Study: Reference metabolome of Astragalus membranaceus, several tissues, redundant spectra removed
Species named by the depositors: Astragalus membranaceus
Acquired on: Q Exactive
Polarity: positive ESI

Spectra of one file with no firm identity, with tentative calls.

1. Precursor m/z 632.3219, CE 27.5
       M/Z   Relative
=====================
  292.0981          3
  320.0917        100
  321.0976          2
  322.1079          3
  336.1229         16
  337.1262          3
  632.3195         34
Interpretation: Tentative formulas, best first: C37H46NO8+ (score 0.66, explains 91%). Assuming C37H46NO8+: fragments: 336.1229 C20H18NO4+, 320.0917 C19H14NO4+.

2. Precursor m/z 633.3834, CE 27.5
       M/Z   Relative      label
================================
   69.0706         41    C5H9+
   81.0706         83    C6H9+
   85.0291         68  C4H5O2+
   95.0861         77   C7H11+
  103.0395         84  C4H7O3+
  107.0860         41   C8H11+
  109.1016         46   C8H13+
  121.1016         56   C9H13+
  127.0392         84  C6H7O3+
  213.1850        100 C13H25O2+
Interpretation: C32H57O12+; most likely C32H56O12 as [M+H]+. No structure assigned.

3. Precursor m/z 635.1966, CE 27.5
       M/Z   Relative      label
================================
   69.0343          4
   83.0497          1
  111.0442          1
  129.0547          1
  270.0523          2
  285.0756        100 C16H13O5+
  447.1285          9 C22H23O10+ (C8H12O5 lost)
  635.1971          9 C30H35O15+ precursor
Interpretation: [M+H]+ of C30H34O15; a weak lead is Linarin 4'''-acetate, COc1ccc(-c2cc(=O)c3c(O)cc(OC4OC(COC5OC(C)C(OC(C)=O)C(O)C5O)C(O)C(O)C4O)cc3o2)cc1 or something close to it.
Chance of each structure for C30H34O15 [M+H]+: Linarin 4'''-acetate, COc1ccc(-c2cc(=O)c3c(O)cc(OC4OC(COC5OC(C)C(OC(C)=O)C(O)C5O)C(O)C(O)C4O)cc3o2)cc1: 0.12 | not listed: 0.88

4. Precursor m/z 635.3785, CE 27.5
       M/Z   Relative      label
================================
   85.0290         20  C4H5O2+
  109.1016         32   C8H13+
  127.0393         21  C6H7O3+
  241.1581         16
  285.0756         45 C16H13O5+
  289.1793         22 C18H25O3+
  301.0707         28 C16H13O6+
  437.3035        100
  455.3092         22
  473.3245         24
Interpretation: C35H55O10+; most likely C35H54O10 as [M+H]+. No structure assigned.

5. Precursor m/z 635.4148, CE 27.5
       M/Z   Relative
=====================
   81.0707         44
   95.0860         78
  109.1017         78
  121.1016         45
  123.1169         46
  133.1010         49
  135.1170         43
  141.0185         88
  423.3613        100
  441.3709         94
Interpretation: By mass alone: 141.0185 C6H5O4+, 135.1170 C10H15+, 133.1010 C10H13+, 123.1169 C9H15+, 121.1016 C9H13+, 109.1017 C8H13+, 95.0860 C7H11+.

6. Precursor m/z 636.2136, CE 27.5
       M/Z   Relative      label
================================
   85.0291          7  C4H5O2+
   97.0290          3
  105.0187          3
  109.0287          4
  117.0338          3
  127.0391          5  C6H7O3+
  145.0286         24  C9H5O2+
  177.0547        100 C10H9O3+
  339.1068          3
  425.1092          3
Interpretation: C26H38NO17+; most likely C26H34O17 as [M+NH4]+. No structure assigned.

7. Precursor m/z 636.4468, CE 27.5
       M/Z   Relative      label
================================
   81.0706         31    C6H9+
   95.0861         40   C7H11+
  107.0858         26   C8H11+
  109.1016         62   C8H13+
  119.0857         26   C9H11+
  145.1014         28  C11H13+
  403.3369         34
  421.3462        100
  439.3547         47
  601.4112         27 C36H57O7+ (H2O + NH3 lost)
Interpretation: C36H62NO8+; most likely C36H58O8 as [M+NH4]+. No structure assigned.

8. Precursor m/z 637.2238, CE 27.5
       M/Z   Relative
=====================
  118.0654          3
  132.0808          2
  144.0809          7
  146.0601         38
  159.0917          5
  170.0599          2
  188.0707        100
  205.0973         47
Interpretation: Tentative formulas, best first: C29H37N2O14+ (score 0.67, explains 100%). Assuming C29H37N2O14+: fragments: 205.0973 C11H13N2O2+, 188.0707 C11H10NO2+, 159.0917 C10H11N2+, 146.0601 C9H8NO+, 144.0809 C10H10N+.
